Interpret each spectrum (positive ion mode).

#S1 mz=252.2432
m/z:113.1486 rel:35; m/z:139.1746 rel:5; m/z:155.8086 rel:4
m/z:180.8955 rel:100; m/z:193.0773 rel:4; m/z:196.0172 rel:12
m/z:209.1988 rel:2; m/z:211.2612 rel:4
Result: Composition C15H30N3+; not identified further. This scan alone may not settle the call. Some main peaks are unassigned, so the spectrum may be mixed. It comes off at 34.7 min.

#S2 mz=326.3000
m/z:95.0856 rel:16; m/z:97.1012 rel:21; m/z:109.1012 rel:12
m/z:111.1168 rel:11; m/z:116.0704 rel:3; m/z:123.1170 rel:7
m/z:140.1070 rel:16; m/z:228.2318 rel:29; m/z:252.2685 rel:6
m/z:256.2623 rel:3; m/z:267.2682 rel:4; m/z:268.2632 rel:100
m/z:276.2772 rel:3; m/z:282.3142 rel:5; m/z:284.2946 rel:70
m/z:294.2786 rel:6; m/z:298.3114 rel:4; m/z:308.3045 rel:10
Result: Low-mass fragments fit 123.1170 C9H15+, 111.1168 C8H15+, 109.1012 C8H13+, 97.1012 C7H13+, 95.0856 C7H11+. It comes off at 34.7 min.

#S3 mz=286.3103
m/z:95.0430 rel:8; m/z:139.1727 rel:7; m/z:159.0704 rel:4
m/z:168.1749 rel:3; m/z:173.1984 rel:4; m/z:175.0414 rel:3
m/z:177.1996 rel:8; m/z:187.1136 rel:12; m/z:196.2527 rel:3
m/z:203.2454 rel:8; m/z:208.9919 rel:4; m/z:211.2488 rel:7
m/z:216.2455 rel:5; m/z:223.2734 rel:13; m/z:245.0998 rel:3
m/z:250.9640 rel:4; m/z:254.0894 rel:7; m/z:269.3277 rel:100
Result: Tentative composition C18H40NO+. This scan alone may not settle the call. Some main peaks are unassigned, so the spectrum may be mixed. It comes off at 34.8 min.

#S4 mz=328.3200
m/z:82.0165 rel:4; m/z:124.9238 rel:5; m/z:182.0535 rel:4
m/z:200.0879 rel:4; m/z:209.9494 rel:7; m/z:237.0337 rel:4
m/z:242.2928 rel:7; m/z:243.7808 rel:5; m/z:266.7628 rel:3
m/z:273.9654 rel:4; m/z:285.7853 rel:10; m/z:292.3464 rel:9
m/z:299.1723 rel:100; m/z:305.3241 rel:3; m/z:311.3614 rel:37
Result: Composition C20H42NO2+; not identified further. Some main peaks are unassigned, so the spectrum may be mixed. It comes off at 34.8 min.

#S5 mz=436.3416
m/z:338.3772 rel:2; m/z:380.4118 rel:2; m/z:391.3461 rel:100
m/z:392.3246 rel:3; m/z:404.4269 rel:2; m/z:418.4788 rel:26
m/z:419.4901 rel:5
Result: Tentative composition C26H46NO4+. It comes off at 34.8 min.
Annotated peaks: 391.3461 C25H45NO2+•

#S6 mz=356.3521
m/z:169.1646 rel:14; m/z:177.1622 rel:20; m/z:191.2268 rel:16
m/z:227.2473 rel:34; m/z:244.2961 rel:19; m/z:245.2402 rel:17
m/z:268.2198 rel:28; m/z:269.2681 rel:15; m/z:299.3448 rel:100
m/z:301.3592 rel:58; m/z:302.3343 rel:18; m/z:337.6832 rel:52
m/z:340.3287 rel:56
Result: Tentative composition C22H46NO2+. Some main peaks are unassigned, so the spectrum may be mixed. It comes off at 34.8 min.

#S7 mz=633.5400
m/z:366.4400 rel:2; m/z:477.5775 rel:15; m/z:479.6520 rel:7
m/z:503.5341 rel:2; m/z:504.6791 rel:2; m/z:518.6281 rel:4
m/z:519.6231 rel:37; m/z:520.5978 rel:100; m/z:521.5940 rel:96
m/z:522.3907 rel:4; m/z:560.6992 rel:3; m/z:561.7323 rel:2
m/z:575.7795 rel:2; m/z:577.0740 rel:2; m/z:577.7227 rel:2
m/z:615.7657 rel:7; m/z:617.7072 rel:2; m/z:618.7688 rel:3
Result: Likely inorganic or metal-containing ion. This scan alone may not settle the call. It comes off at 34.8 min.

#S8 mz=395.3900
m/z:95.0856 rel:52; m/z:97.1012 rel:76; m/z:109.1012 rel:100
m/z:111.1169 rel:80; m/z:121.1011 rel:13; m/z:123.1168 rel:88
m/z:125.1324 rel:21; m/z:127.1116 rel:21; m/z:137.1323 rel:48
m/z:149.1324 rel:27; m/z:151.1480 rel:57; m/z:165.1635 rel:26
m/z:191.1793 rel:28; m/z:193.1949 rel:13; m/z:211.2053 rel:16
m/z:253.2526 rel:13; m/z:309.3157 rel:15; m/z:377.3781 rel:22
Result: Likely formula C26H50O2 ([M+H]+, ion C26H51O2+). It comes off at 34.9 min.
Annotated peaks: 95.0856 C7H11+; 97.1012 C7H13+; 109.1012 C8H13+; 111.1169 C8H15+; 121.1011 C9H13+; 123.1168 C9H15+; 125.1324 C9H17+; 127.1116 C8H15O+; 137.1323 C10H17+; 149.1324 C11H17+; 151.1480 C11H19+; 165.1635 C12H21+; 191.1793 C14H23+; 193.1949 C14H25+; 211.2053 C14H27O+; 253.2526 C17H33O+; 309.3157 C21H41O+; 377.3781 C26H49O+

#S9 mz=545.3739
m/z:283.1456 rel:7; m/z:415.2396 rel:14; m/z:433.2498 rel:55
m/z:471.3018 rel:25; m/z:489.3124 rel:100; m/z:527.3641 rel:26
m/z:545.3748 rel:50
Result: Tentative composition C33H54O4P+. It comes off at 35.0 min.
Annotated peaks: 283.1456 C15H24O3P+; 415.2396 C25H36O3P+; 433.2498 C25H38O4P+; 471.3018 C29H44O3P+; 489.3124 C29H46O4P+; 527.3641 C33H52O3P+; 545.3748 C33H54O4P+ precursor

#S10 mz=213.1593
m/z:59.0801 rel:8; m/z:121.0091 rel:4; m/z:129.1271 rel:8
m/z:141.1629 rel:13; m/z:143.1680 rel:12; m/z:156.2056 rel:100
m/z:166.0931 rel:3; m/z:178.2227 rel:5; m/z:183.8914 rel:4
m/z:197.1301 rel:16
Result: Composition C11H21N2O2+; not identified further. This scan alone may not settle the call. Some main peaks are unassigned, so the spectrum may be mixed. It comes off at 35.1 min.

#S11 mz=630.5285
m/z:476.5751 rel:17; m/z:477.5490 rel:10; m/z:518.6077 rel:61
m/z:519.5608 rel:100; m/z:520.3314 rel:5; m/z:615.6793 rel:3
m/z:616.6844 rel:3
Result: Likely inorganic or metal-containing ion. This scan alone may not settle the call. It comes off at 35.1 min.

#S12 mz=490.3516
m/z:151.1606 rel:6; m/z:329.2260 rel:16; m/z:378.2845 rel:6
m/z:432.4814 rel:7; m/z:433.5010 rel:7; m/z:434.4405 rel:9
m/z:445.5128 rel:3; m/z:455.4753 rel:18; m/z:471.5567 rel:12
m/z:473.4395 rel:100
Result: Tentative composition C29H48NO5+. This scan alone may not settle the call. Some main peaks are unassigned, so the spectrum may be mixed. It comes off at 35.1 min.

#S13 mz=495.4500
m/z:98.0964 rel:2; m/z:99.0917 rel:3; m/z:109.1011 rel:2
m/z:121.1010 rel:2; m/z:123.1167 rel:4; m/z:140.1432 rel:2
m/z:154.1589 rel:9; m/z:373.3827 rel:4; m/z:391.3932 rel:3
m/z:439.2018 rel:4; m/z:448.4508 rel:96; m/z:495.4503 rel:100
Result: Candidate ion formulas, none certain: C30H59N2O3+ (score 0.59, explains 95%). If right, neutral C30H58N2O3, [M+H]+. Under C30H59N2O3+: fragments: 373.3827 C27H49+, 154.1589 C10H20N+. It comes off at 35.1 min.

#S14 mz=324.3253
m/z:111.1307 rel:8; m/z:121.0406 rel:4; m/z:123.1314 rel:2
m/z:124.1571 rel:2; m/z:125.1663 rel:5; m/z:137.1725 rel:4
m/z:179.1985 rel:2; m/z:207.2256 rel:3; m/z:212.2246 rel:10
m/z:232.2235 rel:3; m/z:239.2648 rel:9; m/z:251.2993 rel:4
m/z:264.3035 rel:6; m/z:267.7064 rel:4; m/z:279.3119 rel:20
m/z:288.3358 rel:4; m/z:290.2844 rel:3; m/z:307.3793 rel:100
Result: Tentative composition C21H42NO+. This scan alone may not settle the call. Some main peaks are unassigned, so the spectrum may be mixed. It comes off at 35.1 min.

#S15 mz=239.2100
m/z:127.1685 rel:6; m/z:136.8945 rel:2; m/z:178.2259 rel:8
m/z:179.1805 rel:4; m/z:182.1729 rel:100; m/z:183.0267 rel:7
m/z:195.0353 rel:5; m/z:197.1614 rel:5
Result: Composition C14H27N2O+; not identified further. This scan alone may not settle the call. Some main peaks are unassigned, so the spectrum may be mixed. It comes off at 35.1 min.

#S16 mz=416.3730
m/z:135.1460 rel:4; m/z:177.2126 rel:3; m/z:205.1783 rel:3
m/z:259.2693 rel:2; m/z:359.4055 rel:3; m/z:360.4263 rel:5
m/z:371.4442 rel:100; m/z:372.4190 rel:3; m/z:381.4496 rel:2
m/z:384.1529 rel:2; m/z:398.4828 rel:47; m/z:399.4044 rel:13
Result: Tentative composition C24H50NO4+. This scan alone may not settle the call. It comes off at 35.1 min.

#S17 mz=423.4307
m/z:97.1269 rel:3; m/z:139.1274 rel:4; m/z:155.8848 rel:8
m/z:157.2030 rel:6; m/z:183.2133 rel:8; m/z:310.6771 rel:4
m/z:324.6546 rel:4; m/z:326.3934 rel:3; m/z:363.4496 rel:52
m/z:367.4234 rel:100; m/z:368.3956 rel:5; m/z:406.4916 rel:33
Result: Tentative composition C27H55N2O+. This scan alone may not settle the call. Some main peaks are unassigned, so the spectrum may be mixed. It comes off at 35.2 min.

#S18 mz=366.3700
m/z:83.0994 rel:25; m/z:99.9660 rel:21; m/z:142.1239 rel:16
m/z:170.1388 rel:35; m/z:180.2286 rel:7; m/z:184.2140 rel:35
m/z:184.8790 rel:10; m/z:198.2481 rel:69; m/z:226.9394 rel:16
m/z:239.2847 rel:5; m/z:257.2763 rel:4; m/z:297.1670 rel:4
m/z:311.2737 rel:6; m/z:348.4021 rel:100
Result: Tentative composition C24H48NO+. This scan alone may not settle the call. Some main peaks are unassigned, so the spectrum may be mixed. It comes off at 35.3 min.

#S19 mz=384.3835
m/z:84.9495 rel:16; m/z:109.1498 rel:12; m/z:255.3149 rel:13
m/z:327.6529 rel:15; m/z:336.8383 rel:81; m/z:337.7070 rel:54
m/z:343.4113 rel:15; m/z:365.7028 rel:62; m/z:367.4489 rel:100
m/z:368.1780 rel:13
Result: Tentative composition C24H50NO2+. Some main peaks are unassigned, so the spectrum may be mixed. It comes off at 35.4 min.

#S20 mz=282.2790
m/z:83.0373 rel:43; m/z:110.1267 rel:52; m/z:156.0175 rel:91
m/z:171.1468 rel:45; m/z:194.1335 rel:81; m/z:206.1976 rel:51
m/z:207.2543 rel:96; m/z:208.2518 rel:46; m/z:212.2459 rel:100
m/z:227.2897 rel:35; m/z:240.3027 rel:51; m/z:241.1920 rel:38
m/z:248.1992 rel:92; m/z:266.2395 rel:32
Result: Tentative composition C18H36NO+. Some main peaks are unassigned, so the spectrum may be mixed. It comes off at 35.4 min.

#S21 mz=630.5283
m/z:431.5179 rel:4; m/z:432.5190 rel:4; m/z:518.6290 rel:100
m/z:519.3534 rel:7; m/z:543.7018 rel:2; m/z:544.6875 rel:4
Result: Likely inorganic or metal-containing ion. This scan alone may not settle the call. It comes off at 35.5 min.

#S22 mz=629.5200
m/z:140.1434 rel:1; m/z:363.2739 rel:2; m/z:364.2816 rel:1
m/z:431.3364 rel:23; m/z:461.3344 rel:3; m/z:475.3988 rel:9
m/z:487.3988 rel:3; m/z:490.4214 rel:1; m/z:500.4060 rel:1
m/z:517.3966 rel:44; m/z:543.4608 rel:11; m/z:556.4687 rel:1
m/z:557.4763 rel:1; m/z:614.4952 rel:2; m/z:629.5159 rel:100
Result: Likely inorganic or metal-containing ion. This scan alone may not settle the call. It comes off at 35.5 min.

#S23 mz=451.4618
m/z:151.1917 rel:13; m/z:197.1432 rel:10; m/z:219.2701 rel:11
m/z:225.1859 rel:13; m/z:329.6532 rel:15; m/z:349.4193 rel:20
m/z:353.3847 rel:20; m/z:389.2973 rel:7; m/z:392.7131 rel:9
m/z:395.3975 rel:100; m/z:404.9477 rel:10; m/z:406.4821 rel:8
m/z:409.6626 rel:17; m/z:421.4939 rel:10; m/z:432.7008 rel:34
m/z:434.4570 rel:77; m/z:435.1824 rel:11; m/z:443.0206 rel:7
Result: Tentative composition C29H59N2O+. This scan alone may not settle the call. It comes off at 35.5 min.
Annotated peaks: 395.3975 C25H51N2O+

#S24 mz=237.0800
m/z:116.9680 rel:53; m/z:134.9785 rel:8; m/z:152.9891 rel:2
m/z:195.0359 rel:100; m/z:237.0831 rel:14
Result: Probably not a sample metabolite as such: calcium adduct ion, CaC8H21O3S+. It comes off at 35.5 min.

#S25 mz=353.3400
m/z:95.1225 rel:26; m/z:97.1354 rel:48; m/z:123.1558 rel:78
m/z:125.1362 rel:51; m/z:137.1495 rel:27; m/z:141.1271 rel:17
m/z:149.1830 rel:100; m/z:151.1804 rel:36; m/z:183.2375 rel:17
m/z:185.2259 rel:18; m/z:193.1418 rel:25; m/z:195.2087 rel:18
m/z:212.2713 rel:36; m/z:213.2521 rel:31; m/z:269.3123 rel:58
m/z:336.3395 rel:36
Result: Composition C23H45O2+; not identified further. This scan alone may not settle the call. Some main peaks are unassigned, so the spectrum may be mixed. It comes off at 35.6 min.

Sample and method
Source: Homo sapiens
MS platform: LTQ Orbitrap Velos
Material: primary human airway epithelial cells
Method: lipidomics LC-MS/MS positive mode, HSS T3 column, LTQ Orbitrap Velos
Time: 12 h
Treatment: mock infection
Study: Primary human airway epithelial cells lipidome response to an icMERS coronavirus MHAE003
